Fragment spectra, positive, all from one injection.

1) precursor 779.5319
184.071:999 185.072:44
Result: Ion formula probably C41H77N2NaO8P+. Another ion of the same compound would help confirm this. Estimated probability 0.55. Elutes at 988 s.

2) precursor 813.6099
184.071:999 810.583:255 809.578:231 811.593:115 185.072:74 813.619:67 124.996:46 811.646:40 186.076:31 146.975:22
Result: C45H86N2O8P+; most likely C45H82NO8P as [M+NH4]+. No structure assigned. Estimated probability 0.85. Elutes at 986 s.

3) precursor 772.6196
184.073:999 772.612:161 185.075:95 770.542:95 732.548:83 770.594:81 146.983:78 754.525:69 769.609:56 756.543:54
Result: [M+H]+ of PC O-36:2, C44H86NO7P. A better scan would help confirm this. Estimated probability 0.91. Elutes at 1024 s.
Assigned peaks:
- 772.612: precursor
- 146.983: C4H4O4P+

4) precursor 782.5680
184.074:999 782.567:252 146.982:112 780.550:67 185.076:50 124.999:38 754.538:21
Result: Ion formula probably C44H81NO8P+. Class: Glycerophospholipids. Estimated probability 0.70. Elutes at 1027 s.

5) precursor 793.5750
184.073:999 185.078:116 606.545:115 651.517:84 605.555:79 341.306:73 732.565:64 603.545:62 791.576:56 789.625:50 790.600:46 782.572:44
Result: Tentatively the lipid PC 34:1;O2 (C42H82NO10P, [M+H]+). What was isolated is the M+1 isotope of that ion. Estimated probability 0.55. Elutes at 1005 s.

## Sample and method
Sample origin: Homo sapiens
Instrument: maXis
Study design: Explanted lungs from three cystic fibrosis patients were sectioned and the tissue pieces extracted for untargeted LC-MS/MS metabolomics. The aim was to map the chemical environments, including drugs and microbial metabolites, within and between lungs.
Material: lung tissue
Extract: ethyl acetate:methanol:water 2:2:1
Clinical group: cystic fibrosis
Dataset: Cystic Fibrosis Human lung tissue
Accession: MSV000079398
